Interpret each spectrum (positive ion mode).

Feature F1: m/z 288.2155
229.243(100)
Ion formula C15H30NO4+; adduct and structure open. A better scan would help confirm this. Some main peaks are unassigned, so the spectrum may be mixed. Eluted at 625 s.

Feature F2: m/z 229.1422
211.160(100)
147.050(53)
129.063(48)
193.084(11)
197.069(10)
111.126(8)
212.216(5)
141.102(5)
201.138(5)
Ion formula probably C12H21O4+. A better scan would help confirm this. Some main peaks are unassigned, so the spectrum may be mixed. Eluted at 625 s.

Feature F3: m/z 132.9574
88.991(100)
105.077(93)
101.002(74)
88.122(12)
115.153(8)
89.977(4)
Likely inorganic or metal-containing ion. A better scan would help confirm this. Eluted at 626 s.

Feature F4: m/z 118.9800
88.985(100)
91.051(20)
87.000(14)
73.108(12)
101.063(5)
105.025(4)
Likely inorganic or metal-containing ion. A better scan would help confirm this. Eluted at 626 s.

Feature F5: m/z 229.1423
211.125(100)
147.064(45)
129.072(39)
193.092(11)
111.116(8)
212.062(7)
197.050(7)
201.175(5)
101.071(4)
Ion formula C12H21O4+; adduct and structure open. A better scan would help confirm this. Some main peaks are unassigned, so the spectrum may be mixed. Eluted at 627 s.

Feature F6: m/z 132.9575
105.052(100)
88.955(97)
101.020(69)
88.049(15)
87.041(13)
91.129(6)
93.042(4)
Likely inorganic or metal-containing ion. A better scan would help confirm this. Eluted at 627 s.

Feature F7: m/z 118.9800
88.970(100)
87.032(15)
Likely inorganic or metal-containing ion. A better scan would help confirm this. Eluted at 627 s.

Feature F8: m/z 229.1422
211.134(100) C12H19O3+ (loss of H2O)
147.065(49) C6H11O4+ (loss of C6H10)
129.053(41)
193.148(12)
83.097(7)
197.128(6)
212.124(5)
183.091(5)
201.164(4)
Ion formula probably C12H21O4+. A better scan would help confirm this. Eluted at 628 s.

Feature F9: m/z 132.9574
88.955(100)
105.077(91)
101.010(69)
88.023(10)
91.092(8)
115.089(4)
Likely inorganic or metal-containing ion. A better scan would help confirm this. Eluted at 628 s.

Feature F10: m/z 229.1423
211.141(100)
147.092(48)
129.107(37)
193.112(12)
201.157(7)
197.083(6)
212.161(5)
Ion formula probably C12H21O4+. A better scan would help confirm this. Some main peaks are unassigned, so the spectrum may be mixed. Eluted at 629 s.

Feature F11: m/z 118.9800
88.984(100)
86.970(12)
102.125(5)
Likely inorganic or metal-containing ion. A better scan would help confirm this. Eluted at 629 s.

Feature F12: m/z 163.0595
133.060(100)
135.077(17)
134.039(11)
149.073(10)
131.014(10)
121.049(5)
Ion formula probably C6H11O5+. A better scan would help confirm this. Some main peaks are unassigned, so the spectrum may be mixed. Eluted at 629 s.

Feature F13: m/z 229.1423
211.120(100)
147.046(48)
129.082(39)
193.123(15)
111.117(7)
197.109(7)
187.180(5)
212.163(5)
Ion formula probably C12H21O4+. A better scan would help confirm this. Some main peaks are unassigned, so the spectrum may be mixed. Eluted at 630 s.

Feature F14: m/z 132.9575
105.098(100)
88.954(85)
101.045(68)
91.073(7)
Likely inorganic or metal-containing ion. A better scan would help confirm this. Eluted at 630 s.

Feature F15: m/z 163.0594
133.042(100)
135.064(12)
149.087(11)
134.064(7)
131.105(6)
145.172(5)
Ion formula probably C6H11O5+. A better scan would help confirm this. Some main peaks are unassigned, so the spectrum may be mixed. Eluted at 630 s.

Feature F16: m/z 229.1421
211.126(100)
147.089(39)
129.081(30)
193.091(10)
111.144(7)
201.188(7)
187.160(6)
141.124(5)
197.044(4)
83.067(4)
Ion formula probably C12H21O4+. A better scan would help confirm this. Some main peaks are unassigned, so the spectrum may be mixed. Eluted at 631 s.

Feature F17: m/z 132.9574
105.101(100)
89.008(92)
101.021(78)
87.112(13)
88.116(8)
Likely inorganic or metal-containing ion. A better scan would help confirm this. Eluted at 631 s.

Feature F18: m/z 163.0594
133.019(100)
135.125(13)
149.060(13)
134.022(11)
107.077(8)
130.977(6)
Ion formula probably C6H11O5+. A better scan would help confirm this. Some main peaks are unassigned, so the spectrum may be mixed. Eluted at 631 s.

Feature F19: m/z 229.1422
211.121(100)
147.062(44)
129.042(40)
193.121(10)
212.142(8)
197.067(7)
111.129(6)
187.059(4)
Ion formula C12H21O4+; adduct and structure open. A better scan would help confirm this. Some main peaks are unassigned, so the spectrum may be mixed. Eluted at 632 s.

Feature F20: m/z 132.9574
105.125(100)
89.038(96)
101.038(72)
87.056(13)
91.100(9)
Likely inorganic or metal-containing ion. A better scan would help confirm this. Eluted at 632 s.

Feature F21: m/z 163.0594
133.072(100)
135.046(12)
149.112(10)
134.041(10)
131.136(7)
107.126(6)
Ion formula probably C6H11O5+. A better scan would help confirm this. Some main peaks are unassigned, so the spectrum may be mixed. Eluted at 632 s.

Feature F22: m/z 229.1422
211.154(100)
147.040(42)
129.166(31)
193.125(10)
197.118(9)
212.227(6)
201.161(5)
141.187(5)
Ion formula probably C12H21O4+. A better scan would help confirm this. Some main peaks are unassigned, so the spectrum may be mixed. Eluted at 632 s.

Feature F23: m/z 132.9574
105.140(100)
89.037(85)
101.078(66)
Likely inorganic or metal-containing ion. A better scan would help confirm this. Eluted at 633 s.

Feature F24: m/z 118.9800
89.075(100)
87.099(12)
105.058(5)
Likely inorganic or metal-containing ion. A better scan would help confirm this. Eluted at 633 s.

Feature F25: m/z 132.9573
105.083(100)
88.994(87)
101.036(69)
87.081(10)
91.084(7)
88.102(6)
Likely inorganic or metal-containing ion. A better scan would help confirm this. Eluted at 634 s.

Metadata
Instrument: LTQ Orbitrap Velos (Thermo Scientific)
Study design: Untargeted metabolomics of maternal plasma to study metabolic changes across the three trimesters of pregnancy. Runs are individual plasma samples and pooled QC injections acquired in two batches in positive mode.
Run type: pooled QC
Study: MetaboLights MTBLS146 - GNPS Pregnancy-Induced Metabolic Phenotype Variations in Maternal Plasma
